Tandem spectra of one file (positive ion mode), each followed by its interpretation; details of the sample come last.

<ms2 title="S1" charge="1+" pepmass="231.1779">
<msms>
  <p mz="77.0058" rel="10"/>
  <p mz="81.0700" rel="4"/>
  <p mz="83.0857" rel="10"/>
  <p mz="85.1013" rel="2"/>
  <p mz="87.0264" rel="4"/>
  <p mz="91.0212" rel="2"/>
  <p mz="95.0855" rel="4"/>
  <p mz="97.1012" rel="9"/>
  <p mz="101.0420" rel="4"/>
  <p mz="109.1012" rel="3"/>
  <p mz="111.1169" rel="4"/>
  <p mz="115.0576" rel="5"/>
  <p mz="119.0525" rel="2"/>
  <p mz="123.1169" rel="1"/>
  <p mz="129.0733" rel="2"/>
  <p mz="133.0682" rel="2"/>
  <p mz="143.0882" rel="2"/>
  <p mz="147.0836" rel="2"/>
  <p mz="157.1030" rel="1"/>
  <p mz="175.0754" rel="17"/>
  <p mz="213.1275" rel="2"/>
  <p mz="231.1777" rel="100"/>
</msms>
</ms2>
C13H27OS+; most likely C13H26OS as [M+H]+. No structure assigned. This scan alone may not settle the call. Estimated probability 0.90. Retention 10.0 min.
Peak assignments: 77.0058 C2H5OS+ | 81.0700 C6H9+ | 83.0857 C6H11+ | 85.1013 C6H13+ | 87.0264 C4H7S+ | 91.0212 C3H7OS+ | 95.0855 C7H11+ | 97.1012 C7H13+ | 101.0420 C5H9S+ | 109.1012 C8H13+ | 111.1169 C8H15+ | 115.0576 C6H11S+ | 119.0525 C5H11OS+ | 123.1169 C9H15+ | 129.0733 C7H13S+ | 133.0682 C6H13OS+ loss of C7H14 | 143.0882 C8H15S+ loss of C5H12O | 147.0836 C7H15OS+ loss of C6H12 | 231.1777 C13H27OS+ precursor

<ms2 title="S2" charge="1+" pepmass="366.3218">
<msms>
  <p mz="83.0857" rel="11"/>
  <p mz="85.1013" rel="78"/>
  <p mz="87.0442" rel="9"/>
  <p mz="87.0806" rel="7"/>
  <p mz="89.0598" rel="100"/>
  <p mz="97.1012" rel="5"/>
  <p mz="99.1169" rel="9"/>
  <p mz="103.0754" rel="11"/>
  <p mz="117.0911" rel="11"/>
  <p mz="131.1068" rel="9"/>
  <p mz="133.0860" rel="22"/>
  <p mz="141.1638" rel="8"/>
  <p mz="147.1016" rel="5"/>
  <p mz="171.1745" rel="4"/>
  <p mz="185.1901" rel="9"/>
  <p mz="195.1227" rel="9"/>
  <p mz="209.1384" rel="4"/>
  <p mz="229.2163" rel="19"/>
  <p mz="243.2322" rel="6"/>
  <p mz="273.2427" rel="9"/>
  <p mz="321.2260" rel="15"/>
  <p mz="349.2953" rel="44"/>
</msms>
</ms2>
Losses from the precursor: NH3 to 349.2953. By mass alone: 147.1016 C7H15O3+, 141.1638 C10H21+, 133.0860 C6H13O3+, 131.1068 C7H15O2+, 117.0911 C6H13O2+, 103.0754 C5H11O2+, 99.1169 C7H15+, 97.1012 C7H13+, 89.0598 C4H9O2+, 87.0806 C5H11O+, 87.0442 C4H7O2+, 85.1013 C6H13+, 83.0857 C6H11+. Retention 10.7 min.

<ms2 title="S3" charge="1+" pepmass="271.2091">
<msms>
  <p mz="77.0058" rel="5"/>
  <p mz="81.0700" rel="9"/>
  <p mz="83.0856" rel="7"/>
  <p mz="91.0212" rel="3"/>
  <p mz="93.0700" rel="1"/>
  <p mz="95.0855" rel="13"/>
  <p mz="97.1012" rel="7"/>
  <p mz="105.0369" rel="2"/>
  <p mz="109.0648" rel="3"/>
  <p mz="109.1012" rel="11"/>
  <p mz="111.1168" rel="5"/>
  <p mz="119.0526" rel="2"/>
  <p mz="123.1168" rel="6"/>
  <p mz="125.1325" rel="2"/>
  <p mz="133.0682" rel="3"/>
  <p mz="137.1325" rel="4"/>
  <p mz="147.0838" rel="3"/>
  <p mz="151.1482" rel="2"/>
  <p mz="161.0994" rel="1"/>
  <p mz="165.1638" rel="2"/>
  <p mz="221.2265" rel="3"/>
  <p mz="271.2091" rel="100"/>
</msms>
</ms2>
C16H31OS+; most likely C16H30OS as [M+H]+. No structure assigned. Estimated probability 0.88. Retention 10.6 min.
Peak assignments: 77.0058 C2H5OS+ | 81.0700 C6H9+ | 83.0856 C6H11+ | 91.0212 C3H7OS+ | 93.0700 C7H9+ | 95.0855 C7H11+ | 97.1012 C7H13+ | 105.0369 C4H9OS+ | 109.0648 C7H9O+ | 109.1012 C8H13+ | 111.1168 C8H15+ | 119.0526 C5H11OS+ | 123.1168 C9H15+ | 125.1325 C9H17+ | 133.0682 C6H13OS+ | 137.1325 C10H17+ | 147.0838 C7H15OS+ | 151.1482 C11H19+ | 161.0994 C8H17OS+ | 165.1638 C12H21+ | 221.2265 C16H29+ loss of H2OS | 271.2091 C16H31OS+ precursor

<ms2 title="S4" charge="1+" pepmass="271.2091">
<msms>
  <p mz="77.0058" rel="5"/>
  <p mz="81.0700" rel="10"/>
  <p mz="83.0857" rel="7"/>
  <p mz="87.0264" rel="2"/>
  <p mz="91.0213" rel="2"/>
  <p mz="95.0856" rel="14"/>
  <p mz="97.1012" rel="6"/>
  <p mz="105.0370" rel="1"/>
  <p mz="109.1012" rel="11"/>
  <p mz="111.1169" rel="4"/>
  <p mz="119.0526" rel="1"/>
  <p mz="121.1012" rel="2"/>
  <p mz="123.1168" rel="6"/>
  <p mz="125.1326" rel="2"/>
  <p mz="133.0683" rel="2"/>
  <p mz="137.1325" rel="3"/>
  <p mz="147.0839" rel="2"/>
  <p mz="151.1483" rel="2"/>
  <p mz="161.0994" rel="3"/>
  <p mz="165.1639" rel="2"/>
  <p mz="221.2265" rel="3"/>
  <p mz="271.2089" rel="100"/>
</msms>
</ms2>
C16H31OS+; most likely C16H30OS as [M+H]+. No structure assigned. Estimated probability 0.88. Retention 10.7 min.
Peak assignments: 77.0058 C2H5OS+ | 81.0700 C6H9+ | 83.0857 C6H11+ | 87.0264 C4H7S+ | 91.0213 C3H7OS+ | 95.0856 C7H11+ | 97.1012 C7H13+ | 105.0370 C4H9OS+ | 109.1012 C8H13+ | 111.1169 C8H15+ | 119.0526 C5H11OS+ | 121.1012 C9H13+ | 123.1168 C9H15+ | 125.1326 C9H17+ | 133.0683 C6H13OS+ | 137.1325 C10H17+ | 147.0839 C7H15OS+ | 151.1483 C11H19+ | 161.0994 C8H17OS+ | 165.1639 C12H21+ | 221.2265 C16H29+ loss of H2OS | 271.2089 C16H31OS+ precursor

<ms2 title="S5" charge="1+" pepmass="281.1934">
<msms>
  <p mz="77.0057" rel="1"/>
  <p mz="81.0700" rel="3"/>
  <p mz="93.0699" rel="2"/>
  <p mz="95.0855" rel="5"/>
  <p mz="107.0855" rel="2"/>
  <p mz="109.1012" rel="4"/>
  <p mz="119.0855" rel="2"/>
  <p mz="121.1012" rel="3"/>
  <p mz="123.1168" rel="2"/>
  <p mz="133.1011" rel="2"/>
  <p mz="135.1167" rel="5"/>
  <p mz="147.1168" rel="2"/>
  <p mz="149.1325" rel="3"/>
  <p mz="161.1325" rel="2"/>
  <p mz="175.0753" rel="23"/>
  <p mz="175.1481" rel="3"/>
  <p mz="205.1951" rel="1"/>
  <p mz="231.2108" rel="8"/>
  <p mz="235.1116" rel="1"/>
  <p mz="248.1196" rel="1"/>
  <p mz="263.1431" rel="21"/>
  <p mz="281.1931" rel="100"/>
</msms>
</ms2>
By mass alone: 161.1325 C12H17+, 149.1325 C11H17+, 147.1168 C11H15+, 135.1167 C10H15+, 133.1011 C10H13+, 123.1168 C9H15+, 121.1012 C9H13+, 119.0855 C9H11+, 109.1012 C8H13+, 107.0855 C8H11+, 95.0855 C7H11+, 93.0699 C7H9+, 81.0700 C6H9+. Retention 10.4 min.

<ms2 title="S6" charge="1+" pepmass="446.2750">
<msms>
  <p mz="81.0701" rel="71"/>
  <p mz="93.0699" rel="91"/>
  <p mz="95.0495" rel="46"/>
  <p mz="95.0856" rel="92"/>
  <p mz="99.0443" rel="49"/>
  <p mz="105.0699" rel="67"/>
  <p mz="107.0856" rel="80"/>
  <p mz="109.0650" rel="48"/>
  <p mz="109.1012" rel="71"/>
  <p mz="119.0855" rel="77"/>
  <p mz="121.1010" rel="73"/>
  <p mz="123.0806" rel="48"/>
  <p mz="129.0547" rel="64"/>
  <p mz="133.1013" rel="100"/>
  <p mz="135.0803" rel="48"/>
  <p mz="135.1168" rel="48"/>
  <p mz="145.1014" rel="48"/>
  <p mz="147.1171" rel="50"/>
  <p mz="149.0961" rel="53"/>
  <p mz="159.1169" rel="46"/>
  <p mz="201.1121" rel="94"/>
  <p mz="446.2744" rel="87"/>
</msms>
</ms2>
C22H40NO8+; most likely C22H36O8 as [M+NH4]+. No structure assigned. Estimated probability 0.78. Retention 9.9 min.
Peak assignments: 81.0701 C6H9+ | 93.0699 C7H9+ | 95.0495 C6H7O+ | 95.0856 C7H11+ | 99.0443 C5H7O2+ | 105.0699 C8H9+ | 107.0856 C8H11+ | 109.0650 C7H9O+ | 109.1012 C8H13+ | 119.0855 C9H11+ | 121.1010 C9H13+ | 123.0806 C8H11O+ | 129.0547 C6H9O3+ | 133.1013 C10H13+ | 135.0803 C9H11O+ | 135.1168 C10H15+ | 145.1014 C11H13+ | 147.1171 C11H15+ | 149.0961 C10H13O+ | 159.1169 C12H15+ | 201.1121 C10H17O4+ | 446.2744 C22H40NO8+ precursor

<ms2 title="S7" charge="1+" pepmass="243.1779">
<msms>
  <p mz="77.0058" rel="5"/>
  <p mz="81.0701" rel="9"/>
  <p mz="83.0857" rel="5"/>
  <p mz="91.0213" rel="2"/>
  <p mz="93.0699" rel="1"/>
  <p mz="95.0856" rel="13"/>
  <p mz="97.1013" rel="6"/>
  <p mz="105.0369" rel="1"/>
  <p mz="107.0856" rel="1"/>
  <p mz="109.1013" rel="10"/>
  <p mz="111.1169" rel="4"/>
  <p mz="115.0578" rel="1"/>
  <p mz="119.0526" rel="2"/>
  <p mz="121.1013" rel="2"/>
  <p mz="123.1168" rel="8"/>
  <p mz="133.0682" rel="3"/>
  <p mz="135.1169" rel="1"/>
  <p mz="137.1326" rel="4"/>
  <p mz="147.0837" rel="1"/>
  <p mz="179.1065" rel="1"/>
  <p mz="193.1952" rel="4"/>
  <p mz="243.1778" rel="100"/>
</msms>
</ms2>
C14H27OS+; most likely C14H26OS as [M+H]+. No structure assigned. Estimated probability 0.79. Retention 10.0 min.
Peak assignments: 77.0058 C2H5OS+ | 81.0701 C6H9+ | 83.0857 C6H11+ | 91.0213 C3H7OS+ | 93.0699 C7H9+ | 95.0856 C7H11+ | 97.1013 C7H13+ | 105.0369 C4H9OS+ | 107.0856 C8H11+ | 109.1013 C8H13+ | 111.1169 C8H15+ | 115.0578 C6H11S+ | 119.0526 C5H11OS+ | 121.1013 C9H13+ | 123.1168 C9H15+ | 133.0682 C6H13OS+ | 135.1169 C10H15+ | 137.1326 C10H17+ | 147.0837 C7H15OS+ loss of C7H12 | 193.1952 C14H25+ loss of H2OS | 243.1778 C14H27OS+ precursor

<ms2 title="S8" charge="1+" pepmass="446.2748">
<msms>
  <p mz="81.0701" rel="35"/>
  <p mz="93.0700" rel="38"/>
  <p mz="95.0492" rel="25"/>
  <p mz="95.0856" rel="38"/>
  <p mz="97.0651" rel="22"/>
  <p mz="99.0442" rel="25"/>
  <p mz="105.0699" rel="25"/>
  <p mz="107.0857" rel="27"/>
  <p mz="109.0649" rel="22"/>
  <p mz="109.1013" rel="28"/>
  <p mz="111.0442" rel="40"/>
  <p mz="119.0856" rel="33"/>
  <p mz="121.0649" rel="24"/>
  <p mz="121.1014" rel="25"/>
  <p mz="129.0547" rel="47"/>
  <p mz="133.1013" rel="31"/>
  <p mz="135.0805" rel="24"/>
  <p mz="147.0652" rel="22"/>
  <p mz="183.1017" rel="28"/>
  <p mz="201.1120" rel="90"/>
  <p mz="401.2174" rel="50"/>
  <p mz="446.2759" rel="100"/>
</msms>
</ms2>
C22H40NO8+; most likely C22H36O8 as [M+NH4]+. No structure assigned. Estimated probability 0.88. Retention 9.8 min.
Peak assignments: 81.0701 C6H9+ | 93.0700 C7H9+ | 95.0492 C6H7O+ | 95.0856 C7H11+ | 97.0651 C6H9O+ | 99.0442 C5H7O2+ | 105.0699 C8H9+ | 107.0857 C8H11+ | 109.0649 C7H9O+ | 109.1013 C8H13+ | 111.0442 C6H7O2+ | 119.0856 C9H11+ | 121.0649 C8H9O+ | 121.1014 C9H13+ | 129.0547 C6H9O3+ | 133.1013 C10H13+ | 135.0805 C9H11O+ | 147.0652 C6H11O4+ | 183.1017 C10H15O3+ | 201.1120 C10H17O4+ | 401.2174 C20H33O8+ loss of C2H7N | 446.2759 C22H40NO8+ precursor

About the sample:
Source given for the study: environmental samples
Instrument: Q Exactive
Study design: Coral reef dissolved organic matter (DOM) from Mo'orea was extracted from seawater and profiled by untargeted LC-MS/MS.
Material: seawater DOM (PPL extract)
Setting: coral reef, Mo'orea
Method: Q Exactive LC-MS/MS, PPL extract
Dataset: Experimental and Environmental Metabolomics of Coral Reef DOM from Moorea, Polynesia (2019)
